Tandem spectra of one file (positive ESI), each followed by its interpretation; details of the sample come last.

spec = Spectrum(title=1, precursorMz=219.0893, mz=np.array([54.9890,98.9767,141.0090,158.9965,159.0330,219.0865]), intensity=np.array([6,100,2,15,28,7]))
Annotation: Likely metal adduct ion. Observed at 0.1 min.

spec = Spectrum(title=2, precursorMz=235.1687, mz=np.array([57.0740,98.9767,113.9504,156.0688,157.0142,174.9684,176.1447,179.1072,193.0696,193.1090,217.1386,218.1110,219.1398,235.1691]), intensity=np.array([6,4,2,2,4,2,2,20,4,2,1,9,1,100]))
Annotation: Composition C15H23O2+; not identified further. This scan alone may not settle the call. Observed at 0.1 min.

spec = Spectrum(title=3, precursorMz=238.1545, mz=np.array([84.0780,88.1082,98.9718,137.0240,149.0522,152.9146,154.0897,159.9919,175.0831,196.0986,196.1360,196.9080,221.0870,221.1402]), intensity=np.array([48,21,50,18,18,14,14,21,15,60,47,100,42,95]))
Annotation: Tentative composition C12H20N3O2+. This ion alone may not settle the call. Observed at 0.2 min.

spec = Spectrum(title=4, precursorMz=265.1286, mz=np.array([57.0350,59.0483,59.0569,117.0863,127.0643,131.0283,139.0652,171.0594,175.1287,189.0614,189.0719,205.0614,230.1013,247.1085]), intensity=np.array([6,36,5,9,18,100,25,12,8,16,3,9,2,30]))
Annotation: Composition C11H21O7+; not identified further. This ion alone may not settle the call. Some main peaks are unassigned, so the spectrum may be mixed. Observed at 0.3 min.

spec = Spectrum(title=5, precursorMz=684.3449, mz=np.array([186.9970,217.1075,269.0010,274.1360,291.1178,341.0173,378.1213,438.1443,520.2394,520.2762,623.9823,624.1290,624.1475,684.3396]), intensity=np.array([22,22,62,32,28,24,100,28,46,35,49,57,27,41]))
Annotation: Composition C30H54NO16+; not identified further. Likely class: Carboxylic acids and derivatives. This scan alone may not settle the call. Observed at 0.4 min.
Annotated peaks: m/z 684.3396 C30H54NO16+ precursor | m/z 520.2762 C24H42NO11+ | m/z 520.2394 C23H38NO12+ | m/z 438.1443 C13H28NO15+ | m/z 378.1213 C11H24NO13+ | m/z 291.1178 C23H15+ | m/z 274.1360 C20H18O+• | m/z 269.0010 C6H7NO11+• | m/z 217.1075 C10H17O5+

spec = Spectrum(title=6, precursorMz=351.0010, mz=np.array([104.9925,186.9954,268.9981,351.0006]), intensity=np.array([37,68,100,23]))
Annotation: Likely salt cluster ion: C8H12O8Na5+. Observed at 0.4 min.

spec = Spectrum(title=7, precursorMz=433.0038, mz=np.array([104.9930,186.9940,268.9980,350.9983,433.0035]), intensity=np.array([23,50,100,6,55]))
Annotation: Likely salt cluster ion: C10H15O10Na6+. Observed at 0.4 min.

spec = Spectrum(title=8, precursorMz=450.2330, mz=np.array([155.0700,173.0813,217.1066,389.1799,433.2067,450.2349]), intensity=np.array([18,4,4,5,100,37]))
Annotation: Likely 1,4,7,14,17,20-hexaoxacyclohexacosane-8,13,21,26-tetrone, O=C1CCCCC(=O)OCCOCCOC(=O)CCCCC(=O)OCCOCCO1 (C20H32O10, [M+NH4]+). Likely class: Carboxylic acids and derivatives. Observed at 0.4 min.
Candidates for C20H32O10 [M+NH4]+, with the chance of each: 74% 1,4,7,14,17,20-hexaoxacyclohexacosane-8,13,21,26-tetrone, O=C1CCCCC(=O)OCCOCCOC(=O)CCCCC(=O)OCCOCCO1 | 26% not listed
Annotated peaks: m/z 450.2349 C20H36NO10+ precursor | m/z 433.2067 C20H33O10+ | m/z 389.1799 C18H29O9+ | m/z 217.1066 C10H17O5+ | m/z 173.0813 C8H13O4+ | m/z 155.0700 C8H11O3+

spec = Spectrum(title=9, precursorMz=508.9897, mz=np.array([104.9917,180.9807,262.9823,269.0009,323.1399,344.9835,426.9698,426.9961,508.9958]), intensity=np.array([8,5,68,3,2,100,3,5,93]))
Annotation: Likely inorganic or metal-containing ion. Observed at 0.4 min.

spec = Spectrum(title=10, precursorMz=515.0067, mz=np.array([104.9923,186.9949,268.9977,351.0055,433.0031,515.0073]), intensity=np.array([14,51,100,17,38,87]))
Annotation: Likely salt cluster ion: C12H18O12Na7+. Observed at 0.4 min.

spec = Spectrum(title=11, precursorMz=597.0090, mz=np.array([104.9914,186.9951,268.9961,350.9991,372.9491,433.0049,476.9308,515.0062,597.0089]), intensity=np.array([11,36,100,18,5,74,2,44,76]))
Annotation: Likely salt cluster ion: C14H21O14Na8+. Observed at 0.4 min.

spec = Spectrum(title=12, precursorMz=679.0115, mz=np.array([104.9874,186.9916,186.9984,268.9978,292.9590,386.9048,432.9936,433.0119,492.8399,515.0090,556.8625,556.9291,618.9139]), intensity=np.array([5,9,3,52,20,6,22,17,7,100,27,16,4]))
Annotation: Likely salt cluster ion: C16H24O16Na9+. Observed at 0.4 min.

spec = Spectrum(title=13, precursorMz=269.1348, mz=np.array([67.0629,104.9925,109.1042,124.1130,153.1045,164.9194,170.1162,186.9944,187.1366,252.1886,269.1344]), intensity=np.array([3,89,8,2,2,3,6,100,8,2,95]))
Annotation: Composition C12H22NaO5+; not identified further. This ion alone may not settle the call. Observed at 0.4 min.

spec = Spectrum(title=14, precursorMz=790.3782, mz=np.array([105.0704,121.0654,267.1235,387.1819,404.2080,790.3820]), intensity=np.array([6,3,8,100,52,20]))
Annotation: C44H56NO12+; most likely C22H26O6 as [2M+NH4]+. No structure assigned. This ion alone may not settle the call. Observed at 0.5 min.
Annotated peaks: m/z 790.3820 C44H56NO12+ precursor | m/z 404.2080 C22H30NO6+ | m/z 387.1819 C22H27O6+ | m/z 267.1235 C14H19O5+ | m/z 105.0704 C8H9+

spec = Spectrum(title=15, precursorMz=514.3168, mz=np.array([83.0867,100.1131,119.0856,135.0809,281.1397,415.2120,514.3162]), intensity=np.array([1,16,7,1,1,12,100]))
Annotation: Candidate ion formulas, none certain: C30H44NO6+ 0.58. If C30H44NO6+: fragments: 415.2120 C24H31O6+, 281.1397 C15H21O5+, 135.0809 C9H11O+, 119.0856 C9H11+, 100.1131 C6H14N+, 83.0867 C6H11+. Observed at 0.6 min.

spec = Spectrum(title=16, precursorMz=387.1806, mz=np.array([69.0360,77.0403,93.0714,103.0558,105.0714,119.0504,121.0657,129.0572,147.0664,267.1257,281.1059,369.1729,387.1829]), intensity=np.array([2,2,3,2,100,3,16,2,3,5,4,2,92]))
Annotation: Composition C22H27O6+; not identified further. This scan alone may not settle the call. Observed at 0.6 min.

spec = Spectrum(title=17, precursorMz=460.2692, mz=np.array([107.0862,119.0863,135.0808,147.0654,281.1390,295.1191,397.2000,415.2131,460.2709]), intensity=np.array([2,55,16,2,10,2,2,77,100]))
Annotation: Tentative composition C26H38NO6+. Observed at 0.7 min.
Annotated peaks: m/z 460.2709 C26H38NO6+ precursor | m/z 415.2131 C24H31O6+ | m/z 281.1390 C15H21O5+ | m/z 135.0808 C9H11O+ | m/z 119.0863 C9H11+

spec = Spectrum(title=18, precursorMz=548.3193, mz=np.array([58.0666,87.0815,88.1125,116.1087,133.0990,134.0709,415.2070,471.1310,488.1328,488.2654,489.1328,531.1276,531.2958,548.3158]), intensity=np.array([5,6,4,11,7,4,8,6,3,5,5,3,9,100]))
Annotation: Losses from the precursor: NH3 to 531.2958. By mass alone: 88.1125 C5H14N+, 87.0815 C5H11O+. Observed at 0.7 min.

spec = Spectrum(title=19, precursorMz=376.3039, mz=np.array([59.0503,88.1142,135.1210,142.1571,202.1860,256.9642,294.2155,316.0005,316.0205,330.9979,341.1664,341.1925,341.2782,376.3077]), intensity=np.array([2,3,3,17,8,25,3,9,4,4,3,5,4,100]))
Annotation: Tentative composition C20H42NO5+. This scan alone may not settle the call. Observed at 0.8 min.

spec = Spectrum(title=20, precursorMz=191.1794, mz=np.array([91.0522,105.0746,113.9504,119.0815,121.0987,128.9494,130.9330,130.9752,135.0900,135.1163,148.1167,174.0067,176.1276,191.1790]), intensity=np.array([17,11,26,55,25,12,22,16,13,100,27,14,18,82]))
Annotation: Tentative composition C14H23+. Observed at 0.9 min.

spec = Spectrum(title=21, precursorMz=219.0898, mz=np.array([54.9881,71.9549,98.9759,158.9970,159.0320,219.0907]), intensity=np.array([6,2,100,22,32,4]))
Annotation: Likely metal adduct ion. Observed at 0.9 min.

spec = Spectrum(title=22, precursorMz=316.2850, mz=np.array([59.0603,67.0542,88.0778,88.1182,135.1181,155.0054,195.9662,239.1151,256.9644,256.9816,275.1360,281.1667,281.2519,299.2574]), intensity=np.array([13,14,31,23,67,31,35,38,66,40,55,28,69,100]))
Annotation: Losses from the precursor: NH3 to 299.2574. By mass alone: 67.0542 C5H7+, 59.0603 C2H7N2+. Observed at 0.9 min.

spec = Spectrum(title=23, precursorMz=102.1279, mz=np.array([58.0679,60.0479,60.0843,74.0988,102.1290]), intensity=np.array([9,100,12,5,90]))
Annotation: Tentative composition C6H16N+. Observed at 0.9 min.

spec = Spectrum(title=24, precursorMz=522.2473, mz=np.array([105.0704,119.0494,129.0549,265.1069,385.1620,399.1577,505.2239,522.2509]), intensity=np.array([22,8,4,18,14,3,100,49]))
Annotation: Losses from the precursor: NH3 to 505.2239. By mass alone: 105.0704 C8H9+. Observed at 1.0 min.

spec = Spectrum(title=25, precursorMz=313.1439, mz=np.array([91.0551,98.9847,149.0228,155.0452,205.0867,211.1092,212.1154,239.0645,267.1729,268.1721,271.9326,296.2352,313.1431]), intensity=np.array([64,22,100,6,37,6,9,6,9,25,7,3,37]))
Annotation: Likely Benzyl butyl phthalate, CCCCOC(=O)c1ccccc1C(=O)OCc1ccccc1 or a close isomer (C19H20O4, [M+H]+). Likely class: Benzene and substituted derivatives. Observed at 1.0 min.
Candidates for C19H20O4 [M+H]+, with the chance of each: 89% Benzyl butyl phthalate, CCCCOC(=O)c1ccccc1C(=O)OCc1ccccc1 | 11% not listed
Annotated peaks: m/z 313.1431 C19H21O4+ precursor | m/z 205.0867 C12H13O3+ | m/z 149.0228 C8H5O3+ | m/z 91.0551 C7H7+

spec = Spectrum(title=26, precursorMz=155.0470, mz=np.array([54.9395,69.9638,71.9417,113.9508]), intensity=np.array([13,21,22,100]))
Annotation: Likely inorganic or metal-containing ion. Observed at 1.0 min.

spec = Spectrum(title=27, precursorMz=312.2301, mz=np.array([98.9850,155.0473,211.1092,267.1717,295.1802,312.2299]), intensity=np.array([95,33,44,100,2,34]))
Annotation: C14H35NO4P+; most likely C14H31O4P as [M+NH4]+. No structure assigned. Likely class: Organic phosphoric acids and derivatives. Observed at 1.0 min.
Candidates for C14H31O4P [M+NH4]+, with the chance of each: 11% dibutyl hexyl phosphate, CCCCCCOP(=O)(OCCCC)OCCCC | 4% butyl ethyl octyl phosphate, CCCCCCCCOP(=O)(OCC)OCCCC | 85% not listed
Annotated peaks: m/z 312.2299 C14H35NO4P+ precursor | m/z 267.1717 C12H28O4P+ | m/z 211.1092 C8H20O4P+ | m/z 155.0473 C4H12O4P+ | m/z 98.9850 H4O4P+

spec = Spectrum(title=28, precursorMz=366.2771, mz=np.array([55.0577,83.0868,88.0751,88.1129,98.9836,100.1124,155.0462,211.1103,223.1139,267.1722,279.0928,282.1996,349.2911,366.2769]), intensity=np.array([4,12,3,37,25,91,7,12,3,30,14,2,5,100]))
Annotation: Tentative composition C18H41NO4P+. Likely class: Organic phosphoric acids and derivatives. Observed at 1.0 min.
Annotated peaks: m/z 366.2769 C18H41NO4P+ precursor | m/z 267.1722 C12H28O4P+ | m/z 211.1103 C8H20O4P+ | m/z 155.0462 C4H12O4P+ | m/z 100.1124 C6H14N+ | m/z 98.9836 H4O4P+ | m/z 88.1129 C5H14N+ | m/z 83.0868 C6H11+

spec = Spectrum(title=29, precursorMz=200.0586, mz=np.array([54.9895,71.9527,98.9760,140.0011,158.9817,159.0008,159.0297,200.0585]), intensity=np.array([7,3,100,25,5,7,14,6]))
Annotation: Likely calcium adduct ion: CaC7H14NO3+. Observed at 1.1 min.

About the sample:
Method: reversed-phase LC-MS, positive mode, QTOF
Material: lipid standards
Run type: standard
Study: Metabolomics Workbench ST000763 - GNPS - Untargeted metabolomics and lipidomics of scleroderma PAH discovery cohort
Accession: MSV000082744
